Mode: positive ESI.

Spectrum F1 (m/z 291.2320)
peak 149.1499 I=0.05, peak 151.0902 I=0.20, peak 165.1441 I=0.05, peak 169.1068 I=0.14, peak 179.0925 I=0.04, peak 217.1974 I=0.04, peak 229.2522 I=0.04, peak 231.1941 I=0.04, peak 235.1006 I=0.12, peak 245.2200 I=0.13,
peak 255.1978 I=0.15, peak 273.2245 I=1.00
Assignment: Tentative composition C19H31O2+. Retention 11.0 min.

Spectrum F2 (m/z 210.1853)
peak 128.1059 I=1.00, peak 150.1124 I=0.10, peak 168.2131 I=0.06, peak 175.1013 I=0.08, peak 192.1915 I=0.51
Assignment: Composition C13H24NO+; not identified further. This scan alone may not settle the call. Retention 11.2 min.

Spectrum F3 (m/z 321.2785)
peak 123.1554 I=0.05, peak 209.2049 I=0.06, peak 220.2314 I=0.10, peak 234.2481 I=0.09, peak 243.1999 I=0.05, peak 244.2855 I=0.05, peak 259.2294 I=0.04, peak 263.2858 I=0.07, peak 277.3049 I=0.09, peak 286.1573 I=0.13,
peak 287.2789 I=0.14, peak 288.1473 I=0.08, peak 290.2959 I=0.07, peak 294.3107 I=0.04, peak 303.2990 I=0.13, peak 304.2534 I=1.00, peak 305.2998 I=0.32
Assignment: Tentative composition C21H37O2+. This scan alone may not settle the call. Retention 11.5 min.

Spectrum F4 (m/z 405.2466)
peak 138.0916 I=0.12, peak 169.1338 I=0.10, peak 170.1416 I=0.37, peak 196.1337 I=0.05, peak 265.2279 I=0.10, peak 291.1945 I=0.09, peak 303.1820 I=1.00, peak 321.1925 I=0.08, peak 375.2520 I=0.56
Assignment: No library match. No formula scored well. By mass alone: 169.1338 C9H17N2O+, 138.0916 C8H12NO+. Retention 11.8 min.

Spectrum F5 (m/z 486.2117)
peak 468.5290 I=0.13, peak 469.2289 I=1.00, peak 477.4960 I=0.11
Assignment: Tentative composition C26H32NO8+. This scan alone may not settle the call. Some main peaks are unassigned, so the spectrum may be mixed. Retention 12.0 min.

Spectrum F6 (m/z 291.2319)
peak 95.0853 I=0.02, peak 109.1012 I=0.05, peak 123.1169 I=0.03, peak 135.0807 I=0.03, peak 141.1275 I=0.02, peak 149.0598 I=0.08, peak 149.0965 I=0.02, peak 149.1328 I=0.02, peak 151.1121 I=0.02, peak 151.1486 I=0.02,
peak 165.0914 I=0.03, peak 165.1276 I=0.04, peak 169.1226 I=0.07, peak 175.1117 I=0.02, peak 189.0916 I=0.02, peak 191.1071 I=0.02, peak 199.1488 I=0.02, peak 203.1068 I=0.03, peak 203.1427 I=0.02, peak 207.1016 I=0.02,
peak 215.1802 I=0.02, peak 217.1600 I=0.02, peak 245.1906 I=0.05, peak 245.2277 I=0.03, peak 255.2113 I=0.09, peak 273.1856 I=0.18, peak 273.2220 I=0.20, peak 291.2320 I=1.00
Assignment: Ion C19H31O2+, likely [M+H]+ of C19H30O2; structure open. Confidence 0.77. Retention 12.0 min.
Annotated peaks: m/z 291.2320 C19H31O2+ precursor; m/z 273.2220 C19H29O+ (loss of H2O); m/z 255.2113 C19H27+ (loss of 2 H2O); m/z 245.1906 C17H25O+ (loss of C2H6O); m/z 215.1802 C16H23+ (loss of C3H8O2); m/z 203.1427 C14H19O+ (loss of C5H12O); m/z 191.1071 C12H15O2+ (loss of C7H16); m/z 175.1117 C12H15O+ (loss of C7H16O); m/z 169.1226 C10H17O2+ (loss of C9H14); m/z 165.1276 C11H17O+ (loss of C8H14O); m/z 165.0914 C10H13O2+ (loss of C9H18); m/z 151.1486 C11H19+ (loss of C8H12O2); m/z 151.1121 C10H15O+ (loss of C9H16O); m/z 149.1328 C11H17+ (loss of C8H14O2); m/z 149.0965 C10H13O+ (loss of C9H18O); m/z 149.0598 C9H9O2+ (loss of C10H22); m/z 141.1275 C9H17O+ (loss of C10H14O); m/z 135.0807 C9H11O+ (loss of C10H20O); m/z 123.1169 C9H15+ (loss of C10H16O2); m/z 109.1012 C8H13+ (loss of C11H18O2); m/z 95.0853 C7H11+ (loss of C12H20O2)

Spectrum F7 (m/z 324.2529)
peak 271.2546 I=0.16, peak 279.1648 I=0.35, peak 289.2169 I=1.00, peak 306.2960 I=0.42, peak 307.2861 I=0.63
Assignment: Composition C19H34NO3+; not identified further. Some main peaks are unassigned, so the spectrum may be mixed. Retention 12.1 min.

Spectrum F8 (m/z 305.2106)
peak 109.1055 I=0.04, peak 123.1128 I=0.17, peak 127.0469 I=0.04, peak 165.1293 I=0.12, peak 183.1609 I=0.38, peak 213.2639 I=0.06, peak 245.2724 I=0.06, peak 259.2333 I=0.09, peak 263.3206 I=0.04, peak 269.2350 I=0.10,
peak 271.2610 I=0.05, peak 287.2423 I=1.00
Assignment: Composition C19H29O3+; not identified further. This scan alone may not settle the call. Retention 12.5 min.

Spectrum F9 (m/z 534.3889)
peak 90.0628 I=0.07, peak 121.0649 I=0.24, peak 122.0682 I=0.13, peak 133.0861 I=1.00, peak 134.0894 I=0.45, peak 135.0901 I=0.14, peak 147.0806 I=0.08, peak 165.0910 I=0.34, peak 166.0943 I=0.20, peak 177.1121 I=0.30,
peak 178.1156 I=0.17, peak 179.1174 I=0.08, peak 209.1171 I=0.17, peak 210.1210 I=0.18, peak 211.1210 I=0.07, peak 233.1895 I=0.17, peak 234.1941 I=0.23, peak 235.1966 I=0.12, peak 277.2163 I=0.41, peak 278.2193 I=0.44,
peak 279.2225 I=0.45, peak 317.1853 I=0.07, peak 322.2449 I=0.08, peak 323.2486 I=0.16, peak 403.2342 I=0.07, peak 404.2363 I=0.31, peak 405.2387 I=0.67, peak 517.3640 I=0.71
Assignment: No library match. Ranked ion formulas (unconfirmed): C30H52N3O5+ 0.67. Assuming C30H52N3O5+: peaks explained: 517.3640 C30H49N2O5+, 405.2387 C22H33N2O5+, 317.1853 C18H25N2O3+, 277.2163 C18H29O2+, 233.1895 C16H25O+, 209.1171 C12H17O3+, 165.0910 C10H13O2+, 147.0806 C10H11O+, 121.0649 C8H9O+. Precursor loses NH3 to 517.3640. Retention 13.5 min.

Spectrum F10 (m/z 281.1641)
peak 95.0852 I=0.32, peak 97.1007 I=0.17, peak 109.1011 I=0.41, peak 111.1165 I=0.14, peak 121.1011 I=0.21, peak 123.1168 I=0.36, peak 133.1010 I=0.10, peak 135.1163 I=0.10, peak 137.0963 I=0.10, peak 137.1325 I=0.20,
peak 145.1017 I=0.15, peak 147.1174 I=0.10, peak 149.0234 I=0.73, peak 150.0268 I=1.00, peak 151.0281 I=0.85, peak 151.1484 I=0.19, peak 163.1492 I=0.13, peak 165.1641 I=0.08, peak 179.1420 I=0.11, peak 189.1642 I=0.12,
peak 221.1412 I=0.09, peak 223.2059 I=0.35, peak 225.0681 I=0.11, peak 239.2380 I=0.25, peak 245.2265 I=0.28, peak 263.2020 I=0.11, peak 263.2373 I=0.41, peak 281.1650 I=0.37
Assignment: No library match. No formula scored well. By mass alone: 165.1641 C12H21+, 151.1484 C11H19+, 147.1174 C11H15+, 145.1017 C11H13+, 137.1325 C10H17+, 137.0963 C9H13O+, 135.1163 C10H15+, 133.1010 C10H13+, 123.1168 C9H15+, 121.1011 C9H13+, 111.1165 C8H15+, 109.1011 C8H13+, 97.1007 C7H13+, 95.0852 C7H11+. Retention 13.7 min.

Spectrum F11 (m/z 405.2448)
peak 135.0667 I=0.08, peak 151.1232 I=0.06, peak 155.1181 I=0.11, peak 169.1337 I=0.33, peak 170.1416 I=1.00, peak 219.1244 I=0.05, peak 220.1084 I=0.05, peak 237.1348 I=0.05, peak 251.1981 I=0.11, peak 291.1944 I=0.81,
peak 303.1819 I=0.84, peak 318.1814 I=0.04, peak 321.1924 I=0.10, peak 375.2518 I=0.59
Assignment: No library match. No formula scored well. By mass alone: 169.1337 C9H17N2O+, 155.1181 C8H15N2O+, 151.1232 C9H15N2+, 135.0667 C6H7N4+. Retention 14.1 min.

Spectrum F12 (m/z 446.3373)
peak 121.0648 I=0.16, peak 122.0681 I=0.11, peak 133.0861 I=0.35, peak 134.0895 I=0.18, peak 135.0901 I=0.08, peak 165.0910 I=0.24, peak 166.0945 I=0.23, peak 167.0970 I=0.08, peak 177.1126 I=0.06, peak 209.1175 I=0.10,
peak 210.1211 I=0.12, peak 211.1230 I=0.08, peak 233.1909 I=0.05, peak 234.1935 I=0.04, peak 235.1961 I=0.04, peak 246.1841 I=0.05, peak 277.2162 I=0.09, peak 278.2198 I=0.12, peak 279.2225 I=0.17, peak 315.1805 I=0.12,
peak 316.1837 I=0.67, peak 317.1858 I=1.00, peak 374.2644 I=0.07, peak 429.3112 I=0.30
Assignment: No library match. No formula scored well. Precursor loses NH3 to 429.3112. By mass alone: 133.0861 C6H13O3+, 121.0648 C8H9O+. Retention 14.1 min.

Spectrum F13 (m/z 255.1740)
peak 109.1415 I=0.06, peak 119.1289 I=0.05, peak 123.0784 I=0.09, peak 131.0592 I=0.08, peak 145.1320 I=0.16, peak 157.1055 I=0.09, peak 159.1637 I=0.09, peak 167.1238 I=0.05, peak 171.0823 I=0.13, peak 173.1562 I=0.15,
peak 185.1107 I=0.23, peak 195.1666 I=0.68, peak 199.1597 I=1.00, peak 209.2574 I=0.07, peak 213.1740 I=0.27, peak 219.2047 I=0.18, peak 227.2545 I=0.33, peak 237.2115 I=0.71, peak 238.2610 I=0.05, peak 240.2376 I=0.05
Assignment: Tentative composition C18H23O+. Another ion of the same compound would help confirm this. Some main peaks are unassigned, so the spectrum may be mixed. Retention 14.2 min.

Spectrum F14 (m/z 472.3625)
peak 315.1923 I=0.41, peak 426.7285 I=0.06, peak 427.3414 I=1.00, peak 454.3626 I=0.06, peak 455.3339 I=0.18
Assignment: Ion C26H50NO6+, likely [M+NH4]+ of C26H46O6; structure open. Likely class: Benzene and substituted derivatives. This scan alone may not settle the call. Confidence 0.79. Retention 14.2 min.
Candidates for C26H46O6 [M+NH4]+, with the chance of each: 0.10 CCOCCOCCOCCOCCOCCOc1ccc(C(C)(C)CC(C)(C)C)cc1; 0.90 something else
Annotated peaks: m/z 427.3414 C25H47O5+ (loss of CH3NO)

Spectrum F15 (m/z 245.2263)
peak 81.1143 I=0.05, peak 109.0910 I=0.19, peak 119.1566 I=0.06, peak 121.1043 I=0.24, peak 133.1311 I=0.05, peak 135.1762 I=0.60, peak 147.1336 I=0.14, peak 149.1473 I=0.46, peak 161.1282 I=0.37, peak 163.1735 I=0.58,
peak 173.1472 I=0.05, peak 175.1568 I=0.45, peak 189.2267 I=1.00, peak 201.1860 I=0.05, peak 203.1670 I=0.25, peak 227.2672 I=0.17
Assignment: Composition C18H29+; not identified further. This scan alone may not settle the call. Some main peaks are unassigned, so the spectrum may be mixed. Retention 14.6 min.

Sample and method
Source: Homo sapiens
Mass spectrometer: LTQ Orbitrap Velos
This injection: method: lipidomics, positive mode, HSS T3 column, LTQ Orbitrap Velos; material: primary human microvascular endothelial cells; extract: MPLEx chloroform phase (lipids); time: 36 h; treatment: icMERS-CoV infection
Data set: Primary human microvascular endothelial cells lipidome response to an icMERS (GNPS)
